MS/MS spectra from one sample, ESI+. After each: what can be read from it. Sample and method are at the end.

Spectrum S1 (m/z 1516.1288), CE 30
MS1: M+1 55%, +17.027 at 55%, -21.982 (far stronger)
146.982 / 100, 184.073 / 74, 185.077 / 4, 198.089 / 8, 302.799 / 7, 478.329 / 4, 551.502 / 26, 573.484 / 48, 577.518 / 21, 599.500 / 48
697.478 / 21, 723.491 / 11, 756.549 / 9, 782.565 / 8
Composition C84H161N2O16P2+; not identified further. This ion alone may not settle the call. Some main peaks are unassigned, so the spectrum may be mixed. Retention time: 12.5 min.

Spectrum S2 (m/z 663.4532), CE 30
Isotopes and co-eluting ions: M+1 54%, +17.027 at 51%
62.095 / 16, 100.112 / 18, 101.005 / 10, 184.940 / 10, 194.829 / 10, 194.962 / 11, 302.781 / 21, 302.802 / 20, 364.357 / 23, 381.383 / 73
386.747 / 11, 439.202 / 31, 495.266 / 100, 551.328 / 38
Ion C42H64O4P+, likely [M+H]+ of C42H63O4P; structure open. Retention time: 12.3 min.

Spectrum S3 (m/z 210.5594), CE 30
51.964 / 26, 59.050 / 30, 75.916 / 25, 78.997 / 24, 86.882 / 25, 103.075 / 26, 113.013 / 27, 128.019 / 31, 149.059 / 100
Not annotated. The spectrum may be mixed. Retention time: 12.4 min.

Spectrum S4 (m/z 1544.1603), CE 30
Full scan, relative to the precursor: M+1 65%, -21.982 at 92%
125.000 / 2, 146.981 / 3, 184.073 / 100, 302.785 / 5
Tentative composition C86H165N2O16P2+. Retention time: 12.5 min.
Peaks:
  184.073: C5H15NO4P+

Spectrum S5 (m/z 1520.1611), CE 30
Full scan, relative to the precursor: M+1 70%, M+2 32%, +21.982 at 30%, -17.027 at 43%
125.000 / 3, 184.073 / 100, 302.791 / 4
Probably PC 34:1, C42H82NO8P, as [2M+H]+. This ion alone may not settle the call. Retention time: 12.5 min.
Peaks:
  184.073: C5H15NO4P+

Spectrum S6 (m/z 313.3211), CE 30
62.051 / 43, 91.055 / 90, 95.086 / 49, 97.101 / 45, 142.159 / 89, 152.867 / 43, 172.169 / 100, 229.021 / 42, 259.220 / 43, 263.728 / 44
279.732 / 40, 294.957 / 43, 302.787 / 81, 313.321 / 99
Tentative composition C19H41N2O+. This spectrum alone may not be enough to confirm it. Retention time: 12.4 min.

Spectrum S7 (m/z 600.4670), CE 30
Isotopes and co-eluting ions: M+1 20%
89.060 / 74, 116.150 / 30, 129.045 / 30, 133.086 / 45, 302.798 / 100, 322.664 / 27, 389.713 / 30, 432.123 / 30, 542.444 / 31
Composition C30H66NO10+; not identified further. Some main peaks are unassigned, so the spectrum may be mixed. Retention time: 12.3 min.

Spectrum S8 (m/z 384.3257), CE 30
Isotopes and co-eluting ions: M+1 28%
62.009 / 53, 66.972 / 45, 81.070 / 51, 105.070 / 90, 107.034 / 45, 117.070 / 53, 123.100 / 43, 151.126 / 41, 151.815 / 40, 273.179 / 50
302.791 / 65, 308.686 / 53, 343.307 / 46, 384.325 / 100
Tentative composition C26H42NO+. Possibly formed in the source. Some main peaks are unassigned, so the spectrum may be mixed. Retention time: 12.4 min.

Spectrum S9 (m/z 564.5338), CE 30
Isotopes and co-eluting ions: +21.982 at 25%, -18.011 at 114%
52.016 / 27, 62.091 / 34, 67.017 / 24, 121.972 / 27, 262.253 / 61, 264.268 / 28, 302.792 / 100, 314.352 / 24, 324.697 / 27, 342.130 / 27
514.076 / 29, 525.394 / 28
Tentative composition C36H70NO3+. This ion alone may not settle the call. Some main peaks are unassigned, so the spectrum may be mixed. Retention time: 12.4 min.

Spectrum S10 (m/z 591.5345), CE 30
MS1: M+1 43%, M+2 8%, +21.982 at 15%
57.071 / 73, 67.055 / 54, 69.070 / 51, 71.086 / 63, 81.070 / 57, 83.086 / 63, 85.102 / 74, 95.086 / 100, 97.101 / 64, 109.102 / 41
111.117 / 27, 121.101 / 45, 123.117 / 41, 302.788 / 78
Tentative composition C38H71O4+. Retention time: 12.4 min.
Peaks:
  123.117: C9H15+
  121.101: C9H13+
  111.117: C8H15+
  109.102: C8H13+
  97.101: C7H13+
  95.086: C7H11+
  85.102: C6H13+
  83.086: C6H11+
  81.070: C6H9+
  71.086: C5H11+
  69.070: C5H9+
  67.055: C5H7+
  57.071: C4H9+

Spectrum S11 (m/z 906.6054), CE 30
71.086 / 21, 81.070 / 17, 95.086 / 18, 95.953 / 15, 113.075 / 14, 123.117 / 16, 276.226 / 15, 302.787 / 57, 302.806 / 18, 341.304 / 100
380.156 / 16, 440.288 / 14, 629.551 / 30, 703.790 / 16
Tentative composition C47H89NO13P+. Retention time: 12.5 min.

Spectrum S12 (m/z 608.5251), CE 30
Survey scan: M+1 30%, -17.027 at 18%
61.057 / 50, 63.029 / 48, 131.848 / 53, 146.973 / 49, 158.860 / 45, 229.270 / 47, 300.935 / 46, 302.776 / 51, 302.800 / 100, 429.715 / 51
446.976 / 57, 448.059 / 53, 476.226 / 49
Reads as inorganic or metal-containing ion. Retention time: 12.3 min.

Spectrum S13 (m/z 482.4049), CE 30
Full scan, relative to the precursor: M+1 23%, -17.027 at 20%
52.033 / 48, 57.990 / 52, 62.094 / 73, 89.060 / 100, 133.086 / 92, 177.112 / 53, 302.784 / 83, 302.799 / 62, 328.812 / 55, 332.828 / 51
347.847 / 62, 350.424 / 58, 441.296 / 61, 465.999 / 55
Tentative composition C25H56NO7+. This spectrum alone may not be enough to confirm it. Some main peaks are unassigned, so the spectrum may be mixed. Retention time: 12.4 min.

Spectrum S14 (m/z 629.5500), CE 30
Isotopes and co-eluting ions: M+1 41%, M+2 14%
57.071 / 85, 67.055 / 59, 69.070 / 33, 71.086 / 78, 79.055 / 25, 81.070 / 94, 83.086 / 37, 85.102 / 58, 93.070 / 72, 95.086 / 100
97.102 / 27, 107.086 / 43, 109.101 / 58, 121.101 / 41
Tentative composition C41H73O4+. Retention time: 12.3 min.
Peaks:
  121.101: C9H13+
  109.101: C8H13+
  107.086: C8H11+
  97.102: C7H13+
  95.086: C7H11+
  93.070: C7H9+
  85.102: C6H13+
  83.086: C6H11+
  81.070: C6H9+
  79.055: C6H7+
  71.086: C5H11+
  69.070: C5H9+
  67.055: C5H7+
  57.071: C4H9+

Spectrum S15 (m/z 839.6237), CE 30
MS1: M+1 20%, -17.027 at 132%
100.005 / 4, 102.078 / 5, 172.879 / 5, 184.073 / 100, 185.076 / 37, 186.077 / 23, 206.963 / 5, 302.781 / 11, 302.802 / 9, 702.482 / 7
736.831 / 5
Tentative composition C47H88N2O8P+. Retention time: 12.5 min.
Peaks:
  184.073: C5H15NO4P+

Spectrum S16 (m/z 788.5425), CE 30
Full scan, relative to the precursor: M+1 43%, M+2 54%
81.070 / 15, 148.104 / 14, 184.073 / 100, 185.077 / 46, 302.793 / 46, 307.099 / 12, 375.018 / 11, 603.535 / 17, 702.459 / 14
A weak lead: PS 36:2, C42H78NO10P, [M+H]+. Retention time: 12.5 min.

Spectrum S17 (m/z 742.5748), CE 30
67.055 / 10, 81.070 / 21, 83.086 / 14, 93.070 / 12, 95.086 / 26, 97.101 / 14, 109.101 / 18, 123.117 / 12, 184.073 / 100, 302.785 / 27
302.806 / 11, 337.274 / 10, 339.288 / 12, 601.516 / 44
No confident match or formula. The spectrum may be mixed. Retention time: 12.3 min.

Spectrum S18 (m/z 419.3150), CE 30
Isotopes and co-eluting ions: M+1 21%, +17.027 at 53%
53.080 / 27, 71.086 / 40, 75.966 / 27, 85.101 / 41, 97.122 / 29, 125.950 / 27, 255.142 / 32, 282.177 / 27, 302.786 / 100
Tentative composition C26H43O4+. Some main peaks are unassigned, so the spectrum may be mixed. Retention time: 12.4 min.

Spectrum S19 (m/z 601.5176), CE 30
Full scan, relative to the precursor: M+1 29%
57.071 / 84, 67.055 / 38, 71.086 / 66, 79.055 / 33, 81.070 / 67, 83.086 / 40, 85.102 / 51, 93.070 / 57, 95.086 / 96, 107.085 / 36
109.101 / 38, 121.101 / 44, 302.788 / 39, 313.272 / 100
No confident match or formula. Retention time: 12.5 min.

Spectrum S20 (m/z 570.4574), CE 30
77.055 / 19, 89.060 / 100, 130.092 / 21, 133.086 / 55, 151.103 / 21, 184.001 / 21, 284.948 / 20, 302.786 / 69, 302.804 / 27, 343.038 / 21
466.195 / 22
Unknown. Retention time: 12.3 min.

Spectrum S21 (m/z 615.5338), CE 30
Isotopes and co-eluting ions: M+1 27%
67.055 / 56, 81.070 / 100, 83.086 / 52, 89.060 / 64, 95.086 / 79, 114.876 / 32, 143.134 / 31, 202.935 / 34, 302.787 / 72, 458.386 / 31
Tentative composition C40H71O4+. Retention time: 12.4 min.
Peaks:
  95.086: C7H11+
  83.086: C6H11+
  81.070: C6H9+
  67.055: C5H7+

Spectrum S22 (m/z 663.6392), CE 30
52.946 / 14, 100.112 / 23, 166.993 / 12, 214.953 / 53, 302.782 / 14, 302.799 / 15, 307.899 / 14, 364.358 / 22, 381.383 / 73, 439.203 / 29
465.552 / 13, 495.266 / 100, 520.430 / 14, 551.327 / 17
Composition C42H83N2O3+; not identified further. This ion alone may not settle the call. Some main peaks are unassigned, so the spectrum may be mixed. The spectrum may be mixed. Retention time: 12.3 min.

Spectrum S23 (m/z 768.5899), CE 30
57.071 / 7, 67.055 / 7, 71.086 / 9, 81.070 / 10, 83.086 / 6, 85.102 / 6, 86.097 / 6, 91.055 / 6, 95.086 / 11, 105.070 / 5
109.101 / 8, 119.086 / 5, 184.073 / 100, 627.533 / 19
Tentative composition C44H83NO7P+. The spectrum may be mixed. Retention time: 12.4 min.
Peaks:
  184.073: C5H15NO4P+
  119.086: C9H11+
  109.101: C8H13+
  105.070: C8H9+
  95.086: C7H11+
  91.055: C7H7+
  86.097: C5H12N+
  85.102: C6H13+
  83.086: C6H11+
  81.070: C6H9+
  71.086: C5H11+
  67.055: C5H7+
  57.071: C4H9+

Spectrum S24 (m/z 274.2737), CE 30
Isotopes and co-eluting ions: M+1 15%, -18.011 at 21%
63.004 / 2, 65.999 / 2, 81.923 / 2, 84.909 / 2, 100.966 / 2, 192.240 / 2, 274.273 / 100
Tentative composition C16H36NO2+. Retention time: 12.3 min.

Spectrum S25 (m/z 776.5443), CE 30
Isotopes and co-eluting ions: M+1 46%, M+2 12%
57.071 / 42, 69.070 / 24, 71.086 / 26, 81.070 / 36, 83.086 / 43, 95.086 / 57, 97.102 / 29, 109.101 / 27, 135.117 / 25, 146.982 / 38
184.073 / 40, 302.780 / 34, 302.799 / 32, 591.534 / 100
Tentative composition C41H79NO10P+. This scan alone may not settle the call. Retention time: 12.3 min.
Peaks:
  184.073: C5H15NO4P+
  135.117: C10H15+
  109.101: C8H13+
  97.102: C7H13+
  95.086: C7H11+
  83.086: C6H11+
  81.070: C6H9+
  71.086: C5H11+
  69.070: C5H9+
  57.071: C4H9+

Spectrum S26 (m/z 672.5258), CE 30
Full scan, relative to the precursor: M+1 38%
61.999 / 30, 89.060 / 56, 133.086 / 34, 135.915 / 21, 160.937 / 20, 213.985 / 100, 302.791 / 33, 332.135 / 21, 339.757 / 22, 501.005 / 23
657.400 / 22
No confident match or formula. Retention time: 12.3 min.

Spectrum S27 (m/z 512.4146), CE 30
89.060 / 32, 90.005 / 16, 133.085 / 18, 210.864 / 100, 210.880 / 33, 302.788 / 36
Tentative composition C26H58NO8+. Some main peaks are unassigned, so the spectrum may be mixed. Retention time: 12.3 min.

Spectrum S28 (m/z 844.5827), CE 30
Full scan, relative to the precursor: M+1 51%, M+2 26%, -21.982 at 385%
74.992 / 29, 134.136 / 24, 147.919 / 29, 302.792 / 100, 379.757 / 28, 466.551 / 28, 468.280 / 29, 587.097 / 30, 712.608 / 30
Composition C47H84NNaO8P+; not identified further. This ion alone may not settle the call. Some main peaks are unassigned, so the spectrum may be mixed. Retention time: 12.3 min.

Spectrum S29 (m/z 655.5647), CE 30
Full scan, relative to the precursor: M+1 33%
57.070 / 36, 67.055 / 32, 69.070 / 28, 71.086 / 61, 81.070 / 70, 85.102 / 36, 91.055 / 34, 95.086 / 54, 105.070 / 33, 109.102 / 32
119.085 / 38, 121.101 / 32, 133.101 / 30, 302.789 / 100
Unknown. Retention time: 12.4 min.

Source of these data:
MS platform: Thermo Q Exactive HF-X Orbitrap
Run details: method: data-dependent MS2, positive mode; run type: pooled QC; chromatography: Reversed phase; Thermo Accucore C30 (150 x 2.1mm,2.6um); material: Hep3B Cells
Dataset: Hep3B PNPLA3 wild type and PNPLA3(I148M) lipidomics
